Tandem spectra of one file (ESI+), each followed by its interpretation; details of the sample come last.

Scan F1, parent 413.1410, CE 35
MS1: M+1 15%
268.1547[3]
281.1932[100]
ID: Ion formula probably C15H21N6O8+. A better scan would help confirm this. Some main peaks are unassigned, so the spectrum may be mixed. It comes off at 32.4 min.

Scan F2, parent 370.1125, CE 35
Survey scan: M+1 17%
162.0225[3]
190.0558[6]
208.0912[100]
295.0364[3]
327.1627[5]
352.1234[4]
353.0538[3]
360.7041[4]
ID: Ranked ion formulas (unconfirmed): C16H19F2N3O3P+ (50% of fragment height). It comes off at 26.9 min.

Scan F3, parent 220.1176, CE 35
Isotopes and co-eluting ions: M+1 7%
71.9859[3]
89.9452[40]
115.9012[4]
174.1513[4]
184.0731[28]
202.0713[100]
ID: Ion formula probably C9H18NO5+. A better scan would help confirm this. Some main peaks are unassigned, so the spectrum may be mixed. It comes off at 30.2 min.

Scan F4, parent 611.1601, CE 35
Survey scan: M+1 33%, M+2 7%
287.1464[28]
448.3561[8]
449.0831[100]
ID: Composition C27H31O16+; not identified further. A better scan would help confirm this. It comes off at 35.9 min.

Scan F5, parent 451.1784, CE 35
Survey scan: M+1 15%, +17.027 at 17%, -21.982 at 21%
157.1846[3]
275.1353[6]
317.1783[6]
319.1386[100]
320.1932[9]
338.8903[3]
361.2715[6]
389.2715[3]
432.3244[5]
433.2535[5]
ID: Ranked ion formulas (unconfirmed): C22H26F3N4OS+ (49% of fragment height). It comes off at 30.9 min.

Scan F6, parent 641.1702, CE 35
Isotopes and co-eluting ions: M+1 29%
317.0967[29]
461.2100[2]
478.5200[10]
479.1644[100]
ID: Composition C28H33O17+; not identified further. A better scan would help confirm this. It comes off at 36.3 min.

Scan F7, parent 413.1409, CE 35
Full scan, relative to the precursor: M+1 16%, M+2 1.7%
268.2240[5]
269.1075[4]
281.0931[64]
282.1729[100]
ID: Ion formula probably C15H21N6O8+. A better scan would help confirm this. Some main peaks are unassigned, so the spectrum may be mixed. It comes off at 32.6 min.

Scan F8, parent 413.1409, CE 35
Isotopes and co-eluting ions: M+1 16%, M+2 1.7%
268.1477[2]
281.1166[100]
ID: Ion formula probably C15H21N6O8+. A better scan would help confirm this. It comes off at 32.5 min.

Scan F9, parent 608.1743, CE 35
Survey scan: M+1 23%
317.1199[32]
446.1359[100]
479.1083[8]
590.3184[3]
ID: Ranked ion formulas (unconfirmed): C24H35NO15P+ (87% of fragment height); C29H31NNaO12+ (87% of fragment height). It comes off at 27.1 min.

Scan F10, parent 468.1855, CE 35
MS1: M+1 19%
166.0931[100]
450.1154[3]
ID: Unassigned. It comes off at 28.4 min.

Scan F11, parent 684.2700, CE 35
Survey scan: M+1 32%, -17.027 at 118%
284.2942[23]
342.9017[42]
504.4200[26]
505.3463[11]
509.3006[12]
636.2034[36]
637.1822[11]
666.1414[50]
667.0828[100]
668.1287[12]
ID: Ion formula probably C28H46NO18+. Some main peaks are unassigned, so the spectrum may be mixed. It comes off at 35.0 min.

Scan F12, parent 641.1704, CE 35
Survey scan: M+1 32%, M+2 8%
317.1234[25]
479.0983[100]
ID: Ion formula probably C28H33O17+. A better scan would help confirm this. Confidence 0.69. It comes off at 36.4 min.
Peak assignments: 317.1234: C14H21O8+; 479.0983: C25H19O10+ (C3H14O7 lost)

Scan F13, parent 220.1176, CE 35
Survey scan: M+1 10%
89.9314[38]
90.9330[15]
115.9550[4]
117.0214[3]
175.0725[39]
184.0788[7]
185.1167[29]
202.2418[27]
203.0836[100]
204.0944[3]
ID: Ion formula probably C9H18NO5+. A better scan would help confirm this. Some main peaks are unassigned, so the spectrum may be mixed. It comes off at 29.9 min.

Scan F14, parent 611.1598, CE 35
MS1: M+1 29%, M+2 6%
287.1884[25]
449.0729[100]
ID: Ion formula probably C27H31O16+. A better scan would help confirm this. Confidence 0.90. It comes off at 36.0 min.
Ranked candidates for C27H30O16 [M+H]+: Cyanidin-3,5-di-O-glucoside, [O-]c1cc(-c2[o+]c3cc(O)cc(OC4OC(CO)C(O)C(O)C4O)c3cc2OC2OC(CO)C(O)C(O)C2O)ccc1O, p=0.24; not listed, p=0.76
Peak assignments: 449.0729: C20H17O12+ (C7H14O4 lost)

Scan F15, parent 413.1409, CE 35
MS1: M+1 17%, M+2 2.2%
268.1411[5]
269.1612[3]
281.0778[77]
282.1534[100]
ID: Ion formula probably C15H21N6O8+. A better scan would help confirm this. It comes off at 32.5 min.

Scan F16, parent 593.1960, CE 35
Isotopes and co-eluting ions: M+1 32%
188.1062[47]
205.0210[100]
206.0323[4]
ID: Ranked ion formulas (unconfirmed): C27H33N2O13+ (86% of fragment height). It comes off at 33.6 min.

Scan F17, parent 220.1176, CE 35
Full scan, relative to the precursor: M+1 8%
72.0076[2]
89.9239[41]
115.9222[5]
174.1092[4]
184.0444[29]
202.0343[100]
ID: Ion formula probably C9H18NO5+. A better scan would help confirm this. Some main peaks are unassigned, so the spectrum may be mixed. It comes off at 29.6 min.

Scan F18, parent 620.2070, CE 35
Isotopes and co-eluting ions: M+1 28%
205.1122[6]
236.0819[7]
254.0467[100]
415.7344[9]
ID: Ranked ion formulas (unconfirmed): C24H40NNaO14P+ (85% of fragment height). It comes off at 33.6 min.

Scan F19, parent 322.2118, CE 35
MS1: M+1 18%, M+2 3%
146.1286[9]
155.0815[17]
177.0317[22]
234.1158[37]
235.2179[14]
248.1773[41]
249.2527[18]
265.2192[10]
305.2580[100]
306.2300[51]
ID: Fragments with one fitting formula: 155.0815 C7H11N2O2+, 146.1286 C6H16N3O+. It comes off at 29.2 min.

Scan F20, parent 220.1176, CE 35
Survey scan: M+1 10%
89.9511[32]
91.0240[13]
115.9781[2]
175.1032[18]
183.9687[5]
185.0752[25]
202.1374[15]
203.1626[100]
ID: Ion formula probably C9H18NO5+. A better scan would help confirm this. Some main peaks are unassigned, so the spectrum may be mixed. It comes off at 30.1 min.

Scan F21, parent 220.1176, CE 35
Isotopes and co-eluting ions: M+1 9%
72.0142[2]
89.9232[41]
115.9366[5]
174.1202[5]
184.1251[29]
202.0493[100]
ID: Ion formula probably C9H18NO5+. A better scan would help confirm this. Some main peaks are unassigned, so the spectrum may be mixed. It comes off at 30.1 min.

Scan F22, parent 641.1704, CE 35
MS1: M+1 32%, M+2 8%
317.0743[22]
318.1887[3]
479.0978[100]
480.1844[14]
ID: Ion formula probably C28H33O17+. A better scan would help confirm this. Confidence 0.69. It comes off at 36.4 min.
Peak assignments: 479.0978: C25H19O10+ (C3H14O7 lost)

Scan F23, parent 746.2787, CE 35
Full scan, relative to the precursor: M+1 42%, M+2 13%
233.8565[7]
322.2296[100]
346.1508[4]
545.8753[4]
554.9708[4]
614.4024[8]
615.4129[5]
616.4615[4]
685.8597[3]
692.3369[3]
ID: Ranked ion formulas (unconfirmed): C33H49NO16P+ (37% of fragment height). It comes off at 28.1 min.

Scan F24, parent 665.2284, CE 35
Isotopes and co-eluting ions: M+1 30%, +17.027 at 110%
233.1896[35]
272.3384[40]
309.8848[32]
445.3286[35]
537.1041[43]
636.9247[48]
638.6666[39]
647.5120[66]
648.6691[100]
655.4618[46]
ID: Ion formula probably C28H41O18+. Some main peaks are unassigned, so the spectrum may be mixed. It comes off at 35.5 min.

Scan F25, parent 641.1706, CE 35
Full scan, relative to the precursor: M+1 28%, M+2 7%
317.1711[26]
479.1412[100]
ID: Composition C28H33O17+; not identified further. A better scan would help confirm this. Confidence 0.90. It comes off at 36.5 min.
Ranked candidates for C28H33O17 [M]+: Petunidin 3,5-O-diglucoside, COc1cc(-c2[o+]c3cc(O)cc(OC4OC(CO)C(O)C(O)C4O)c3cc2OC2OC(CO)C(O)C(O)C2O)cc(O)c1O, p=0.24; COc1cc(-c2[o+]c3cc(OC4OC(CO)C(O)C(O)C4O)cc(O)c3cc2OC2OC(CO)C(O)C(O)C2O)cc(O)c1O, p=0.03; not listed, p=0.73
Peak assignments: 479.1412: C19H27O14+ (C9H6O3 lost)

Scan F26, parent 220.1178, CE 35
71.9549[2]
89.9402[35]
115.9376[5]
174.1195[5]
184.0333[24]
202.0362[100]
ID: Ion formula probably C9H18NO5+. Some main peaks are unassigned, so the spectrum may be mixed. It comes off at 29.5 min.

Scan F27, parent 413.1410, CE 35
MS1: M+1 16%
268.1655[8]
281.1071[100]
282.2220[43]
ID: Ion formula probably C15H21N6O8+. A better scan would help confirm this. It comes off at 32.6 min.

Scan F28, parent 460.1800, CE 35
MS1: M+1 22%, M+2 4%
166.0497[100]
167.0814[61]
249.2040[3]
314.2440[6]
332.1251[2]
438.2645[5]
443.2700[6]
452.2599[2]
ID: Ranked ion formulas (unconfirmed): C19H27N5NaO7+ (56% of fragment height). Fragments with one fitting formula: 167.0814 C8H11N2O2+. It comes off at 28.9 min.

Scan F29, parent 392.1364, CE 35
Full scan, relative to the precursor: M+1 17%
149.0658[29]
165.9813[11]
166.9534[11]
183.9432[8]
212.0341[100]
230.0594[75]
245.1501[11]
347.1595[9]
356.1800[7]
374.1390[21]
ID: Ranked ion formulas (unconfirmed): C18H23N3O5P+ (53% of fragment height). It comes off at 31.8 min.

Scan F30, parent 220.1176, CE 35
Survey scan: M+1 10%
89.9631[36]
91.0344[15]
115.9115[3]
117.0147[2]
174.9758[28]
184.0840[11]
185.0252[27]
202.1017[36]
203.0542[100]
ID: Ion formula probably C9H18NO5+. Some main peaks are unassigned, so the spectrum may be mixed. It comes off at 30.0 min.

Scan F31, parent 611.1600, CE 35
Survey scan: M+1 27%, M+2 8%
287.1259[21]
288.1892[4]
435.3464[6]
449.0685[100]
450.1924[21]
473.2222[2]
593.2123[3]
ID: Ion formula probably C27H31O16+. A better scan would help confirm this. It comes off at 36.2 min.

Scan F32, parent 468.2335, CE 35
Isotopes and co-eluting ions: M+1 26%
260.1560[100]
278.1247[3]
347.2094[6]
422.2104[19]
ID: Unassigned. It comes off at 33.1 min.

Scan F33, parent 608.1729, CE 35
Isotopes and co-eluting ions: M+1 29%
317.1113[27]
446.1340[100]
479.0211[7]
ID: Ranked ion formulas (unconfirmed): C26H30N3O14+ (78% of fragment height). It comes off at 26.9 min.

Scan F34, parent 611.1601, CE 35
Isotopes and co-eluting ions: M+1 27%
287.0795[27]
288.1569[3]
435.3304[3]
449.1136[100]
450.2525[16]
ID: Composition C27H31O16+; not identified further. It comes off at 36.1 min.

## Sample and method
Listed for the study as a whole: Petroselinum crispum, blank sample
Mass spectrometer: LTQ-FT (Thermo Fisher Scientific)
Sample metadata: tissue: root; cultivar: Paramount; organism: Petroselinum crispum; treatment: cultivation shelf grown
Dataset: LC-MS analysis of parsley
